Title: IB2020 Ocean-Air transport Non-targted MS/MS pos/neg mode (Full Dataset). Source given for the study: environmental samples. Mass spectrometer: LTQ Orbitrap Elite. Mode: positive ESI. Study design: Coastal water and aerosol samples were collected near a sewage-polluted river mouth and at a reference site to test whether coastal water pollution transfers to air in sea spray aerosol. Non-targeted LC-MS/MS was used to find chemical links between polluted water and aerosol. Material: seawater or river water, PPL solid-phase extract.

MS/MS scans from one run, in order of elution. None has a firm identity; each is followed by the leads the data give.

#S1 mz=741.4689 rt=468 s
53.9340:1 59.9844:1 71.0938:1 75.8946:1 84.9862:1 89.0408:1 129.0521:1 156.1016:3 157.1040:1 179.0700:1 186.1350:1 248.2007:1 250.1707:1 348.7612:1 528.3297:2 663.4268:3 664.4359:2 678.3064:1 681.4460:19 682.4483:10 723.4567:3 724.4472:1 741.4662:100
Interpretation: Tentative composition C45H66NaO7+. This scan alone may not settle the call. Estimated probability 0.75.
Assigned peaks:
- 129.0521: C4H10NaO3+
- 179.0700: C10H11O3+
- 681.4460: C43H62NaO5+
- 723.4567: C45H64NaO6+
- 741.4662: C45H66NaO7+ precursor

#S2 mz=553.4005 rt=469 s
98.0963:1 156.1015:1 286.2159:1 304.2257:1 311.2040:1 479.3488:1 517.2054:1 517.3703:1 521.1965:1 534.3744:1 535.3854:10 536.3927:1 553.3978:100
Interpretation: Tentative composition C34H53N2O4+.

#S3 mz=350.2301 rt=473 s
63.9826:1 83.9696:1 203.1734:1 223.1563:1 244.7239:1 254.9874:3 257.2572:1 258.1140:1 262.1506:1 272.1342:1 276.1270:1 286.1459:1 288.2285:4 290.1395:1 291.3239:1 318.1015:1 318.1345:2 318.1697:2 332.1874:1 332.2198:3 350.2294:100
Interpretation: Composition C18H33NNaO4+; not identified further. This scan alone may not settle the call.

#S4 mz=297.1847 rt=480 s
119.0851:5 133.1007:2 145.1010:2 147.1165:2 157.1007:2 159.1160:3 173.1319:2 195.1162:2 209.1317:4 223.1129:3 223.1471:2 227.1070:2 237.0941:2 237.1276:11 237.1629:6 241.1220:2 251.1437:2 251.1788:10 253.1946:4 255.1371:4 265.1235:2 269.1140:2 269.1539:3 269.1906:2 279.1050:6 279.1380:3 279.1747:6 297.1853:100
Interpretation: Composition C20H25O2+; not identified further.

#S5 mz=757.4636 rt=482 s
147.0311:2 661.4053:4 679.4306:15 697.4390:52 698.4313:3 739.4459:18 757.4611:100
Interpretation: Ion C42H65N2O10+, likely [M+H]+ of C42H64N2O10; structure open. Estimated probability 0.72.
Structure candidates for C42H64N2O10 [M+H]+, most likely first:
- CNCCNCC1(O)C2OC(=O)C=C2C2C(CC3(O)C2(C)CCC2C3(O)CC3CC(C(C)C4CCCC4)CCC4C(O)CCC2(C=O)C34OC(C)=O)C1O (in silico), p=0.05
- CNCCNCC1(O)C2OC(=O)C=C2C2C(CC3(OC(C)=O)C2(C)CCC2C3(O)CC3CC(C(C)C4CCCC4)CCC4C(O)CCC2(C=O)C34O)C1O (in silico), p=0.03
- CNCCNCC1(O)C2OC(=O)C=C2C2C(CC3(O)C2(C)CCC2C3(O)CC3CC(C(C)C4CCCC4)CCC4C(OC(C)=O)CCC2(C=O)C34O)C1O (in silico), p=0.03
- something else, p=0.89
Assigned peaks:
- 661.4053: C41H57O7+
- 679.4306: C40H59N2O7+
- 697.4390: C40H61N2O8+
- 757.4611: C42H65N2O10+ precursor

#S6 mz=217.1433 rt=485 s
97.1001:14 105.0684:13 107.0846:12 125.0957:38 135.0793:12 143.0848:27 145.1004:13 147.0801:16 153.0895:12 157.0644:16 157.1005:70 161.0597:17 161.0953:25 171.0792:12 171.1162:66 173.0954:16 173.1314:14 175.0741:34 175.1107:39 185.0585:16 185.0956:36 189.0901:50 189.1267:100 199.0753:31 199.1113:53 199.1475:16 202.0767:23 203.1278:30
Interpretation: Ion C11H21O4+, likely [M+H]+ of C11H20O4; structure open.

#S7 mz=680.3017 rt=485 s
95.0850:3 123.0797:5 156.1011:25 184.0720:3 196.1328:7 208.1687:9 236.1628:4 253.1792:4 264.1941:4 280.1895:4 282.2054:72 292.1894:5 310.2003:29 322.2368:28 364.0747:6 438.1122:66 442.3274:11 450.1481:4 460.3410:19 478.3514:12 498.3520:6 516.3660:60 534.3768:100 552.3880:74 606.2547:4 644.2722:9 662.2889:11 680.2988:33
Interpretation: Neutral losses: H2O to 662.2889. Low-mass fragments fit 156.1011 C8H14NO2+, 123.0797 C8H11O+.

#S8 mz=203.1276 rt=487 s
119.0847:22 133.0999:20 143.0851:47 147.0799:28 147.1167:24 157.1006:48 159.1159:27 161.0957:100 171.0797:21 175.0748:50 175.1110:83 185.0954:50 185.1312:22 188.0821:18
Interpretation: Composition C10H19O4+; not identified further. May be an in-source fragment.

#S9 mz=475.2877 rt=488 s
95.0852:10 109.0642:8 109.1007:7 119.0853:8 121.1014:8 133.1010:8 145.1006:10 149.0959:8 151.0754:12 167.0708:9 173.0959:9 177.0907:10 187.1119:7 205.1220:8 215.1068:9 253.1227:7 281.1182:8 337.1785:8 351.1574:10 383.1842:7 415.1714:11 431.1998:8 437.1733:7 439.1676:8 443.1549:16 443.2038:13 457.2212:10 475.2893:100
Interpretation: Tentative composition C28H43O4S+. Estimated probability 0.55.
Structure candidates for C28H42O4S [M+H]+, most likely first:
- Lunacalcipol, C=C1C(=CC=C2CCCC3(C)C(C(C)CC=CS(=O)(=O)C(C)(C)C)=CCC23)CC(O)CC1O, p=0.46
- something else, p=0.54
Assigned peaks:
- 95.0852: C7H11+
- 109.0642: C7H9O+
- 109.1007: C8H13+
- 119.0853: C9H11+
- 121.1014: C9H13+
- 133.1010: C10H13+
- 145.1006: C11H13+
- 149.0959: C10H13O+
- 151.0754: C9H11O2+
- 173.0959: C12H13O+
- 177.0907: C11H13O2+
- 187.1119: C13H15O+
- 205.1220: C13H17O2+
- 215.1068: C14H15O2+
- 475.2893: C28H43O4S+ precursor

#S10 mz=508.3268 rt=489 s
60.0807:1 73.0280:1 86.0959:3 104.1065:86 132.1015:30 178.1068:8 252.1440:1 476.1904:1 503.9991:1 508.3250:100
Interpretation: Likely CCC=CCC=CCC=CCC=CCC=CCC(=O)OCC(O)COC(OCC[N+](C)(C)C)C(=O)[O-] or a close isomer (C28H45NO7, [M+H]+). Estimated probability 0.71.
Structure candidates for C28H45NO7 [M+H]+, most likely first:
- CCC=CCC=CCC=CCC=CCC=CCC(=O)OCC(O)COC(OCC[N+](C)(C)C)C(=O)[O-], p=0.71
- something else, p=0.29
Assigned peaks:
- 104.1065: C5H14NO+
- 132.1015: C6H14NO2+
- 178.1068: C7H16NO4+
- 508.3250: C28H46NO7+ precursor

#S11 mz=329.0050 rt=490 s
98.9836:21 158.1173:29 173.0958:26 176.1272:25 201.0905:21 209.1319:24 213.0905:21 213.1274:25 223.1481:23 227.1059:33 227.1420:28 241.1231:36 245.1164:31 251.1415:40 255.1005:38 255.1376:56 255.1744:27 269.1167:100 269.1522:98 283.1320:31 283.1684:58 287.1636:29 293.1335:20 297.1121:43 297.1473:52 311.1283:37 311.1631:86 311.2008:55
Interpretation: Unknown.

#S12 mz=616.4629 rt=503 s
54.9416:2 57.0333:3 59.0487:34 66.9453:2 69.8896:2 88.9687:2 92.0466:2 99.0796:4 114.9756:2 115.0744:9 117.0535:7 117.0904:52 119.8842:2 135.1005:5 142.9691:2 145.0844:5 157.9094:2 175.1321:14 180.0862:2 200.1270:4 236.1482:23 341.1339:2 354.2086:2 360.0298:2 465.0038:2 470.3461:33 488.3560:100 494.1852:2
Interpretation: Composition C30H66NO11+; not identified further.

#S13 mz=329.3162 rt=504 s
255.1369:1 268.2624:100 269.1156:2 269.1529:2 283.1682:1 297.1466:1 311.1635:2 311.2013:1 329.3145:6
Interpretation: Tentatively N,N-dimethyl-3-(tetradecanoylamino)propan-1-amine oxide, CCCCCCCCCCCCCC(=O)NCCC[N+](C)(C)[O-] or a related isomer (C19H40N2O2, [M+H]+). Estimated probability 0.65.
Structure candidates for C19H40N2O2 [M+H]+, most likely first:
- N,N-dimethyl-3-(tetradecanoylamino)propan-1-amine oxide, CCCCCCCCCCCCCC(=O)NCCC[N+](C)(C)[O-], p=0.65
- something else, p=0.35
Assigned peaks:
- 268.2624: C17H34NO+
- 329.3145: C19H41N2O2+ precursor

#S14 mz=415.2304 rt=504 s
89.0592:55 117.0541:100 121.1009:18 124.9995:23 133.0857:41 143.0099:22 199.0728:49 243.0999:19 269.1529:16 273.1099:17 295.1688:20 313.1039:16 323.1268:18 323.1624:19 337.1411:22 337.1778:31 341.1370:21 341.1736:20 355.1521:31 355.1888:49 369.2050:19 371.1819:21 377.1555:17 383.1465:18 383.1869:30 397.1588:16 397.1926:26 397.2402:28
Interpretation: Low-mass fragments fit 133.0857 C6H13O3+, 121.1009 C9H13+, 117.0541 C5H9O3+, 89.0592 C4H9O2+. Possible markers: 133.0857 (polyethylene glycol unit), 89.0592 (polyethylene glycol unit).

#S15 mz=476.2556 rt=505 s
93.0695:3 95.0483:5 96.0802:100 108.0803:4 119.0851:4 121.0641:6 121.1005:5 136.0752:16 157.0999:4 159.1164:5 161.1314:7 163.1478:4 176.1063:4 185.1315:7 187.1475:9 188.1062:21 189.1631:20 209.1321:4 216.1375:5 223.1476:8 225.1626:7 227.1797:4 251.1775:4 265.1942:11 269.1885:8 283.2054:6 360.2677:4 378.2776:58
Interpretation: Formula candidates: C26H39NO5P+ (score 0.27, explains 100%). Neutral losses: H3PO4 to 378.2776. Low-mass fragments fit 161.1314 C12H17+, 136.0752 C8H10NO+, 121.0641 C8H9O+, 96.0802 C6H10N+. Possible markers: 136.0752 (tyrosine immonium).

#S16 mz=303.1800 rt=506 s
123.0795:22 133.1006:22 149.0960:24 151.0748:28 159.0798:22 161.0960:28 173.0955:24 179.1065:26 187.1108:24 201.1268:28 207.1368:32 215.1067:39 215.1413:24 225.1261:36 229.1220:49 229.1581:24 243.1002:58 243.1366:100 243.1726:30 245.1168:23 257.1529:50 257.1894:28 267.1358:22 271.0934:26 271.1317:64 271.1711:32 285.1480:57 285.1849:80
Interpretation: Composition C15H27O6+; not identified further. This scan alone may not settle the call.

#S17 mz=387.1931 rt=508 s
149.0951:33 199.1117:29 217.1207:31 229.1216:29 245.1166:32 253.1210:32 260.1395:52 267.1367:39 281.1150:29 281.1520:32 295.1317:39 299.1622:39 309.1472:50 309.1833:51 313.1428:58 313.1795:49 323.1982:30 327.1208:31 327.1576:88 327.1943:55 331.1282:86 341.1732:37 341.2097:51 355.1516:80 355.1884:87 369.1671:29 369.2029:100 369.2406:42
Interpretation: Neutral losses: C4H8 to 331.1282. Low-mass fragments fit 149.0951 C10H13O+.

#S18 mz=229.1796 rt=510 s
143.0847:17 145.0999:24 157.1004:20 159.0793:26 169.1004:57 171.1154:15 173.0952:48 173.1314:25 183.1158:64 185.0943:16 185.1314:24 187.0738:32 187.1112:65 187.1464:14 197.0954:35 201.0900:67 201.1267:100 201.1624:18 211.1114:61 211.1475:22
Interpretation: Composition C13H25O3+; not identified further. This scan alone may not settle the call.

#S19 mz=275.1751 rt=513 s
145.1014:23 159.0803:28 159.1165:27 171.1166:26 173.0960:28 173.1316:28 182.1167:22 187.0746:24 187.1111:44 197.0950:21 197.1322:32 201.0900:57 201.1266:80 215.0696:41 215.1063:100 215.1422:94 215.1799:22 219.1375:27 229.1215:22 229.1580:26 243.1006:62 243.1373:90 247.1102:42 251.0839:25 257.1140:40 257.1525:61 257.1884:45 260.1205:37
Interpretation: Reads as calcium adduct ion (CaC10H27N4O2+). Estimated probability 0.53.
